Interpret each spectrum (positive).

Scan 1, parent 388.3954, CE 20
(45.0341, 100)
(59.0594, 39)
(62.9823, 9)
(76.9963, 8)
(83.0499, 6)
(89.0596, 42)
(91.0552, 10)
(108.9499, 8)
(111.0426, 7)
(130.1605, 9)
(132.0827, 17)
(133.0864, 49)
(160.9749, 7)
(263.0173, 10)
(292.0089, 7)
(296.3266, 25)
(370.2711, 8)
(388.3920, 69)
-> Fragments with one fitting formula: 130.1605 C8H20N+, 89.0596 C4H9O2+, 59.0594 C2H7N2+, 45.0341 C2H5O+. Commonly read as 89.0596 (polyethylene glycol unit), though other structures fit. No confident formula. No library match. The spectrum may be mixed. tR 17.0 min.

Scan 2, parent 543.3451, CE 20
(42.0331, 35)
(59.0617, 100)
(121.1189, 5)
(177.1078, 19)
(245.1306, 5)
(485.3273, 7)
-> Fragments with one fitting formula: 59.0617 C2H7N2+, 42.0331 C2H4N+. No confident formula. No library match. tR 18.0 min.

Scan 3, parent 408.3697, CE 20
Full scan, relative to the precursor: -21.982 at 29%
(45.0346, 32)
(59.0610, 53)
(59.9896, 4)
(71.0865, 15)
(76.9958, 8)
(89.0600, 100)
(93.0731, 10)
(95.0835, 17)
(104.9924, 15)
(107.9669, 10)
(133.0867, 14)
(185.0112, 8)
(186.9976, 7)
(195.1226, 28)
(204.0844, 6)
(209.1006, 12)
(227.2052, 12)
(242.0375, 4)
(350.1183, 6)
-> Tentative composition C22H50NO5+. The call may need more than this one scan. (p = 0.51). tR 16.2 min.
Fragment ions: 195.1226 C8H19O5+; 95.0835 C7H11+; 71.0865 C5H11+; 45.0346 C2H5O+
Possible structures for C22H46O5 [M+NH4]+ (probability): 2-[2-[2-(2-tetradecoxyethoxy)ethoxy]ethoxy]ethanol, CCCCCCCCCCCCCCOCCOCCOCCOCCO 13%; other 87%

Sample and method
Source given for the study: Mesocricetus auratus
Instrument: Agilent 6545 QTOF
Run details: material: Brain; chromatography: Reversed phase; Agilent InfinityLab Poroshell 120 EC-C18 (100 x 3mm,2.7um)
Data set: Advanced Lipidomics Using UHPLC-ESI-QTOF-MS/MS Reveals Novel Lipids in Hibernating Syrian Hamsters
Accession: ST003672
